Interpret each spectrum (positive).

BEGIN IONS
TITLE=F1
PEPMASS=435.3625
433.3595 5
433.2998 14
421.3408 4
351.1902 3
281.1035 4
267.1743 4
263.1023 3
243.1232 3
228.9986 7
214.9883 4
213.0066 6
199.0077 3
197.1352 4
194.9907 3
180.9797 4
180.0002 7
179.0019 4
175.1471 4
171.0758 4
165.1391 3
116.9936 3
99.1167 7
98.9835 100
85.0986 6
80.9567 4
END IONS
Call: Ion C24H52O4P+, likely [M+H]+ of C24H51O4P; structure open. This scan alone may not settle the call. Confidence 0.84. It comes off at 8.6 min.
Possible structures for C24H51O4P [M+H]+ (probability): Tris(2-ethylhexyl)phosphate, CCCCC(CC)COP(=O)(OCC(CC)CCCC)OCC(CC)CCCC 0.27; trioctyl phosphate, CCCCCCCCOP(=O)(OCCCCCCCC)OCCCCCCCC 0.04; didodecyl hydrogen phosphate, CCCCCCCCCCCCOP(=O)(O)OCCCCCCCCCCCC 0.03; none of these 0.66
Assigned peaks: m/z 99.1167 C7H15+; m/z 98.9835 H4O4P+

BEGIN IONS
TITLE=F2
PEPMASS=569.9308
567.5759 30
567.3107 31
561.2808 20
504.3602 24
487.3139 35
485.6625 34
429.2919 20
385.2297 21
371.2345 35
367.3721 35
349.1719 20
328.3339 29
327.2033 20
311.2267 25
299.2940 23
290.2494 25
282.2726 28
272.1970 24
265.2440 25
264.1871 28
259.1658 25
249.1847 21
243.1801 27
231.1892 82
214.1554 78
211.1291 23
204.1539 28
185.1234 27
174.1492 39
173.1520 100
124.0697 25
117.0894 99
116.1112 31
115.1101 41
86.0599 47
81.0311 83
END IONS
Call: Small ions: 174.1492 C9H20NO2+, 86.0599 C4H8NO+. It comes off at 8.6 min.

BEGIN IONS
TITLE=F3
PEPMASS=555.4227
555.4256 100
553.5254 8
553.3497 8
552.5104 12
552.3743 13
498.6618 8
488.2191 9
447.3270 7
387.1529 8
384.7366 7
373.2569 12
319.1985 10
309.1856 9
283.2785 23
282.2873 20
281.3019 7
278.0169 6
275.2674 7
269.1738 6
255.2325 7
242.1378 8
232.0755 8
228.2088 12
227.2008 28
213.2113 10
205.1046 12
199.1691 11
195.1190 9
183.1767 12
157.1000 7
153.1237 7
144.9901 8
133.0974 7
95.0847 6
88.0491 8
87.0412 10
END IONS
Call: Ion formula probably C30H60NaO7+. It comes off at 8.7 min.

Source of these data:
Source: Homo sapiens
Acquired on: maXis
Study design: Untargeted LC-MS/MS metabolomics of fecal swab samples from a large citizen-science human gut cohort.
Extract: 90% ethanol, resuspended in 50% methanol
Material: feces
Dataset: AmericanGut3K dataset
Keywords: Fecal
Repository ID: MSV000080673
